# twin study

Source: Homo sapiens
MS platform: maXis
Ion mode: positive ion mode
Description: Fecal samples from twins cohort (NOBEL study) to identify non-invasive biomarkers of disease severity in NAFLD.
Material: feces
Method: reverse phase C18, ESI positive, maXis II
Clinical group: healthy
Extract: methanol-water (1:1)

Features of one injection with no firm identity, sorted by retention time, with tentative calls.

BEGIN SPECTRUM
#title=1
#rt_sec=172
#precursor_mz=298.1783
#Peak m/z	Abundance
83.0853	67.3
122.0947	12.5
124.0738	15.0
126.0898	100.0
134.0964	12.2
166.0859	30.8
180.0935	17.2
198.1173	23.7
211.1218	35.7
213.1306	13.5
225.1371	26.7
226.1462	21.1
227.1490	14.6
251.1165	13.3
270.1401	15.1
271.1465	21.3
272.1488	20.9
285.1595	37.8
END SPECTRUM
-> Ion formula probably C19H24NO2+. This scan alone may not settle the call. Much of the strong signal is not assigned to this ion.

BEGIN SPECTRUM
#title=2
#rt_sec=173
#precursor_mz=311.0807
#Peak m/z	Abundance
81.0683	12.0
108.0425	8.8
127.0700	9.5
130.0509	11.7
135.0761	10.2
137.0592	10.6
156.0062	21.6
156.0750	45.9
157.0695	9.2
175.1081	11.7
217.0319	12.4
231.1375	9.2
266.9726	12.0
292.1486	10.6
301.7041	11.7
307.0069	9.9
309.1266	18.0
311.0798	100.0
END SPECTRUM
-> Ion formula probably C12H15N4O4S+.

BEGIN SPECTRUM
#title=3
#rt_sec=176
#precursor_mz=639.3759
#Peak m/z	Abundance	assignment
180.0984	12.7
211.1260	16.7
283.1437	11.0	C17H19N2O2+
285.1233	8.0	C16H17N2O3+
285.1600	19.1	C17H21N2O2+
301.1553	27.5	C17H21N2O3+
302.1589	11.5
329.1496	8.2	C18H21N2O4+
332.1813	10.4	C14H26N3O6+
343.1654	44.9	C19H23N2O4+
344.1733	50.6	C22H22N3O+
408.2296	8.3
438.2033	7.9	C24H28N3O5+
468.2516	100.0	C28H36O6+•
469.2564	35.2
593.3334	85.4	C33H45N4O6+
594.3342	45.9
639.3743	20.0	C35H51N4O7+ (precursor)
END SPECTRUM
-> C35H51N4O7+; most likely C35H50N4O7 as [M+H]+. No structure assigned. Likely class: Tetrapyrroles and derivatives.

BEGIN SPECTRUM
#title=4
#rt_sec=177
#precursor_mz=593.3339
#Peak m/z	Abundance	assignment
197.1079	11.2
225.1378	27.4	C15H17N2+
226.1431	10.9
239.1540	12.3	C16H19N2+
240.1610	11.3	C16H20N2+•
241.1675	12.2	C16H21N2+
279.1295	17.8	C9H19N4O6+
285.1578	23.5	C17H21N2O2+
299.1750	100.0	C18H23N2O2+
300.1808	87.5	C15H26NO5+
307.1593	9.9	C11H23N4O6+
345.1805	19.8	C19H25N2O4+
425.2673	12.2
455.2361	19.5
456.2356	10.6	C26H34NO6+
470.2653	13.6
591.2455	11.0
593.3326	62.8	C33H45N4O6+ (precursor)
END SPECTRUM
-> C33H45N4O6+; most likely C33H44N4O6 as [M+H]+. No structure assigned. Likely class: Tetrapyrroles and derivatives.
Candidates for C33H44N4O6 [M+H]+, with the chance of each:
- Urobilinogen, CCC1=C(C)C(Cc2[nH]c(Cc3[nH]c(CC4NC(=O)C(C)=C4CC)c(C)c3CCC(=O)O)c(CCC(=O)O)c2C)NC1=O, p=42%
- CCC1=C(C)C(Cc2[nH]c(Cc3[nH]c(CC4NC(=O)C(CC)=C4C)c(C)c3CCC(=O)O)c(CCC(=O)O)c2C)NC1=O, p=4%
- none of these, p=54%

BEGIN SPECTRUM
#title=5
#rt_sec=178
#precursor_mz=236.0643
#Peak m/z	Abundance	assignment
78.0329	10.5	C5H4N+
106.0278	59.3	C6H4NO+
124.0380	100.0	C6H6NO2+
125.0415	6.4
232.0594	4.2
236.0626	7.4
END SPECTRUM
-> C10H10N3O4+; most likely C10H9N3O4 as [M+H]+. No structure assigned.

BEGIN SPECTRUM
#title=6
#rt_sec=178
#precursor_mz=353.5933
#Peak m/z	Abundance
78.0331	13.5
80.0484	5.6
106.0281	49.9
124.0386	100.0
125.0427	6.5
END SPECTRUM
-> Low-mass fragments fit 80.0484 C5H6N+, 78.0331 C5H4N+. No formula scored well. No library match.

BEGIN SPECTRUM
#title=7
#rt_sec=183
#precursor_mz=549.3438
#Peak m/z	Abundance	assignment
136.0793	2.7
166.0861	5.5	C9H12NO2+
178.0893	2.7
198.1150	4.0	C13H14N2+•
211.1228	4.0	C14H15N2+
227.1445	3.4
228.1650	3.8
241.1712	3.3
271.1384	2.9	C11H19N4O4+
299.1762	9.8	C18H23N2O2+
300.1746	5.2	C22H22N+
301.1896	23.0	C18H25N2O2+
302.1937	6.2
424.2623	4.5	C30H34NO+
425.2584	2.7	C29H33N2O+
426.2732	7.2	C25H36N3O3+
547.3332	8.4
549.3431	100.0	C32H45N4O4+ (precursor)
END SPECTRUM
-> C32H45N4O4+; most likely C32H44N4O4 as [M+H]+. No structure assigned. Likely class: Tetrapyrroles and derivatives. This scan alone may not settle the call.

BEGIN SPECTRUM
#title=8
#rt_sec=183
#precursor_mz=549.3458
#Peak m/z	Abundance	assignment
197.1068	4.8	C13H13N2+
209.1080	3.6
210.1170	3.4
211.1231	4.6	C14H15N2+
212.1296	3.3
225.1396	9.5
226.1450	6.0	C15H18N2+•
227.1522	4.8	C15H19N2+
239.1557	3.6
241.1711	5.2
271.1411	5.1
299.1757	35.7	C18H23N2O2+
300.1820	31.5	C18H24N2O2+•
301.1893	15.4	C18H25N2O2+
424.2612	8.8	C30H34NO+
425.2684	11.7	C27H37O4+
426.2692	5.4
549.3444	100.0	C32H45N4O4+ (precursor)
END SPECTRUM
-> Ion formula probably C32H45N4O4+. This scan alone may not settle the call.

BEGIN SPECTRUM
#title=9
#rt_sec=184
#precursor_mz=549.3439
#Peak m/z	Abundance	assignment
195.0926	2.7
197.1059	4.6	C13H13N2+
209.1076	3.3	C14H13N2+
211.1228	4.2	C14H15N2+
225.1382	11.6	C15H17N2+
226.1448	4.3
227.1536	3.0	C15H19N2+
239.1543	2.7	C16H19N2+
241.1692	4.2	C16H21N2+
271.1439	5.1	C16H19N2O2+
285.1591	3.3	C17H21N2O2+
299.1754	39.4	C18H23N2O2+
300.1829	45.8	C18H24N2O2+•
301.1871	9.1
424.2600	6.7
425.2672	14.4	C27H37O4+
426.2679	4.0
549.3438	100.0	C32H45N4O4+ (precursor)
END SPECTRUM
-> C32H45N4O4+; most likely C32H44N4O4 as [M+H]+. No structure assigned. Likely class: Tetrapyrroles and derivatives. This scan alone may not settle the call.

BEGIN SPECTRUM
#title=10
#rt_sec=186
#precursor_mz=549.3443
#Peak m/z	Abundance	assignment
195.0924	8.8
197.1046	13.8	C10H15NO3+•
198.1147	12.5	C13H14N2+•
209.1074	9.5	C14H13N2+
211.1219	12.3	C14H15N2+
225.1359	24.2	C12H19NO3+•
226.1490	11.9
227.1534	21.7	C15H19N2+
271.1473	9.3	C21H19+
272.1475	9.5
299.1743	76.9	C18H23N2O2+
300.1814	91.0	C18H24N2O2+•
301.1909	100.0	C18H25N2O2+
302.1933	28.0
425.2639	19.7	C25H35N3O3+•
426.2748	30.2
427.2745	8.2	C29H35N2O+
549.3430	79.4	C32H45N4O4+ (precursor)
END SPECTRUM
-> C32H45N4O4+; most likely C32H44N4O4 as [M+H]+. No structure assigned. Likely class: Tetrapyrroles and derivatives. This scan alone may not settle the call.

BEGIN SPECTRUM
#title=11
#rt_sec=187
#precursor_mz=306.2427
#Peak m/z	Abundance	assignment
80.0489	22.2	C5H6N+
83.0465	1.0
83.0840	1.9
97.0634	1.5	C6H9O+
306.2430	100.0	C19H32NO2+ (precursor)
END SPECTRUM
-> C19H32NO2+; most likely C19H32NO2 as [M]+. No structure assigned. This scan alone may not settle the call.
Candidates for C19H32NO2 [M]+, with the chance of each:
- 14-pyridin-1-ium-1-yltetradecanoic acid, O=C(O)CCCCCCCCCCCCC[n+]1ccccc1, p=37%
- none of these, p=63%

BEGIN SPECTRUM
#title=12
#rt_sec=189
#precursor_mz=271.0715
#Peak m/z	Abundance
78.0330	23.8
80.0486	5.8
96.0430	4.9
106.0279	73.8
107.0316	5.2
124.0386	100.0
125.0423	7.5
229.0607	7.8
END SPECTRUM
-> Ranked ion formulas (unconfirmed): C14H11N2O4+ (score 0.86, explains 81%). If right, neutral C14H10N2O4, [M+H]+. Assuming C14H11N2O4+: fragment formulas: 229.0607 C12H9N2O3+, 124.0386 C6H6NO2+, 106.0279 C6H4NO+, 96.0430 C5H6NO+, 80.0486 C5H6N+, 78.0330 C5H4N+. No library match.

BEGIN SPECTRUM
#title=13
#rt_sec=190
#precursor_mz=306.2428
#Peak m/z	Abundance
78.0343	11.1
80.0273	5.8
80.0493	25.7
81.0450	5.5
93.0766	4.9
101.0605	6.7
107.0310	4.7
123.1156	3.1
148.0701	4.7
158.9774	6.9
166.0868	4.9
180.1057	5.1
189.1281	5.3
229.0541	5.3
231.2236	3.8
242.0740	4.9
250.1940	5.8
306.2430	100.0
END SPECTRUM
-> Ion formula probably C19H32NO2+.

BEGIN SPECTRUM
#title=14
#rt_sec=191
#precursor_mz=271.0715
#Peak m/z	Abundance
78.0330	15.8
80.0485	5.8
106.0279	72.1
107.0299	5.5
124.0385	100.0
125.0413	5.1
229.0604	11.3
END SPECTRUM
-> Neutral losses: C2H2O to 229.0604. Ranked ion formulas (unconfirmed): C14H11N2O4+ (score 0.83, explains 77%). If right, neutral C14H10N2O4, [M+H]+. Assuming C14H11N2O4+: assigned ions: 229.0604 C12H9N2O3+, 124.0385 C6H6NO2+, 106.0279 C6H4NO+, 80.0485 C5H6N+, 78.0330 C5H4N+. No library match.

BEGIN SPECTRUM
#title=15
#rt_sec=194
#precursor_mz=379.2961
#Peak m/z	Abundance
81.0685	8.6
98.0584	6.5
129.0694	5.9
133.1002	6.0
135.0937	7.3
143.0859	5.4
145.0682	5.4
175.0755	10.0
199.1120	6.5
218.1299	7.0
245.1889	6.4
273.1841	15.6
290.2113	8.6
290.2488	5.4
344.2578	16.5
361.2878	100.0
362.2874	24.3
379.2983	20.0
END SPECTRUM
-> Ion formula probably C22H39N2O3+. This scan alone may not settle the call.

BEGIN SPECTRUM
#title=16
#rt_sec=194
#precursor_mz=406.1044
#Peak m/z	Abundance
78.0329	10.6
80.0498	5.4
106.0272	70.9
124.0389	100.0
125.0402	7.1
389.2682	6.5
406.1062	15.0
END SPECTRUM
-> Low-mass fragments fit 80.0498 C5H6N+, 78.0329 C5H4N+. No formula scored well. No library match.

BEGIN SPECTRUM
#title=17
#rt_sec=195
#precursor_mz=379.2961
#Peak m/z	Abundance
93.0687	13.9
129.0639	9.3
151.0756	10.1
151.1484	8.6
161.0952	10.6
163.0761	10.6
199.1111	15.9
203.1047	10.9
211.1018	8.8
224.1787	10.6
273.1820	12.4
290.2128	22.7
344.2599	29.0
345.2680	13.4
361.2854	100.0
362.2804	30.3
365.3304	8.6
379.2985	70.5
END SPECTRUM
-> Neutral losses: H2O to 361.2854. Low-mass fragments fit 151.1484 C11H19+, 151.0756 C9H11O2+, 93.0687 C7H9+. No formula scored well. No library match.

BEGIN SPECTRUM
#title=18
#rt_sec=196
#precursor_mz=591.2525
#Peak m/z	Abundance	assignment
227.0730	16.5
240.0819	27.9	C15H11FNO+
252.0829	23.6
267.1177	18.2
280.0791	19.1	C13H14NO6+
308.0704	52.1
310.1241	26.9	C19H17FNO2+
312.1393	16.8	C19H19FNO2+
322.1201	22.1	C23H16NO+
324.1385	100.0
325.1410	17.7
438.1386	19.8	C23H22N2O7+•
452.1902	46.9
453.1967	16.8
454.2022	90.1
455.2047	21.4
573.2402	53.8	C33H34FN2O6+
574.2433	26.1
END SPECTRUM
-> C33H36FN2O7+; most likely C33H35FN2O7 as [M+H]+. No structure assigned.

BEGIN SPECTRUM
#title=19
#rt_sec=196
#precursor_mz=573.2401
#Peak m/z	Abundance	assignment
107.0508	22.8	C4H8FO2+
212.0642	15.3
221.0858	15.3
240.0829	20.4
253.0947	19.5
254.0942	17.8
295.0665	14.6
296.1448	25.3	C19H19FNO+
308.0723	28.9	C18H11FNO3+
310.1262	40.6	C15H20NO6+
322.1233	27.7
324.1407	63.6
438.1404	33.6	C32H19FO+•
443.1721	23.0
452.1906	31.2
454.2024	100.0
455.2046	16.9
573.2404	90.6	C33H34FN2O6+ (precursor)
END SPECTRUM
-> Ion formula probably C33H34FN2O6+. Another ion of the same compound would help confirm this.

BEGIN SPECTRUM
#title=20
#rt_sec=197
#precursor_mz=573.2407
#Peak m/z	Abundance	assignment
225.0715	6.6	C15H10FO+
240.0826	6.2	C15H11FNO+
282.0941	6.8
294.1296	9.8	C19H17FNO+
295.1337	7.2
308.0716	7.3	C18H11FNO3+
310.1265	17.9	C15H20NO6+
312.1358	8.5	C22H18NO+
322.1254	16.0	C16H20NO6+
324.1392	40.2
325.1452	7.7
438.1300	9.1	C27H20NO5+
452.1873	34.0
453.1936	11.5
454.2028	100.0
455.2070	19.0
531.1891	8.4	C30H28FN2O6+
573.2405	86.1	C33H34FN2O6+ (precursor)
END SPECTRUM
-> Ion formula probably C33H34FN2O6+.

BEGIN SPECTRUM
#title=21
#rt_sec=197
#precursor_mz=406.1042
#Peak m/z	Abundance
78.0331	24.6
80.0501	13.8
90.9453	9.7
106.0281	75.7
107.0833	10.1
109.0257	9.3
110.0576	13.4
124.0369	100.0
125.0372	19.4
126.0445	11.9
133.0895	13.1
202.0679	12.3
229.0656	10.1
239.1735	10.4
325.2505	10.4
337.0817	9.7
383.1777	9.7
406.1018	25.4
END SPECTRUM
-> Low-mass fragments fit 80.0501 C5H6N+, 78.0331 C5H4N+. No formula scored well. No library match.

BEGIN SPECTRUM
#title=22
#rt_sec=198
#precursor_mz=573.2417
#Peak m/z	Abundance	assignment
107.0468	6.6
213.0695	7.6
254.0970	8.3
264.0882	8.9
282.0946	6.9	C13H16NO6+
294.1220	9.4
308.0703	16.6
310.1258	19.5	C15H20NO6+
322.1282	10.3	C16H20NO6+
324.1415	30.6	C16H22NO6+
443.1808	13.3
452.1884	30.4
453.1902	18.8
454.2037	72.3
455.2028	18.9	C30H28FO3+
456.2046	9.5
531.1920	12.8	C30H28FN2O6+
573.2397	100.0	C33H34FN2O6+ (precursor)
END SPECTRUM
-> Ion formula probably C33H34FN2O6+. Another ion of the same compound would help confirm this.

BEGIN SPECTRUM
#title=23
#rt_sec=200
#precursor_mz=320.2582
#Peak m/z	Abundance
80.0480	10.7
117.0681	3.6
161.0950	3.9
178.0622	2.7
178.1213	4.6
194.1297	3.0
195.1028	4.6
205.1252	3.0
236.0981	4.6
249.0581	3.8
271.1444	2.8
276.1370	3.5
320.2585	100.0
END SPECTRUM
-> Ion formula probably C20H34NO2+.

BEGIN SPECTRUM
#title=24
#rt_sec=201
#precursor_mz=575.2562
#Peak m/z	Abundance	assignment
249.0962	4.3
250.1029	38.4	C17H13FN+
251.1065	8.4
275.1111	5.0
276.1175	12.0	C19H15FN+
292.1486	14.3	C20H19FN+
380.1643	9.1
440.2253	100.0
441.2307	19.5
442.2271	4.0
454.2033	4.8
466.1936	6.7
573.2437	8.4
575.2534	39.9	C33H36FN2O6+ (precursor)
END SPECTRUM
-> C33H36FN2O6+; most likely C33H35FN2O6 as [M+H]+. No structure assigned. This scan alone may not settle the call.
Candidates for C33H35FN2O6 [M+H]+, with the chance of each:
- CC(C)c1c(C(=O)Nc2ccccc2)c(-c2ccccc2O)c(-c2ccc(F)cc2)n1CCC(O)CC(O)CC(=O)O (in silico), p=4%
- CC(C)c1c(C(=O)Nc2ccccc2)c(-c2cccc(O)c2)c(-c2ccc(F)cc2)n1CCC(O)CC(O)CC(=O)O (in silico), p=4%
- CC(C)c1c(C(=O)Nc2ccccc2)c(-c2ccccc2)c(-c2ccc(F)cc2O)n1CCC(O)CC(O)CC(=O)O (in silico), p=4%
- none of these, p=88%

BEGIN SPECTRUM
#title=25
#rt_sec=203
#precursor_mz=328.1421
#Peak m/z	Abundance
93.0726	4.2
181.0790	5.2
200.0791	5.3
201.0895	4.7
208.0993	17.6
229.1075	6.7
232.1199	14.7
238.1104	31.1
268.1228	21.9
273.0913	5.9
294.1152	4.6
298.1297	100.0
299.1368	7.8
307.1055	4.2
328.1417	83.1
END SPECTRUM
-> Neutral losses: CH2O to 298.1297. Ranked ion formulas (unconfirmed): C15H23ClN3O3+ (score 0.10, explains 76%). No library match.
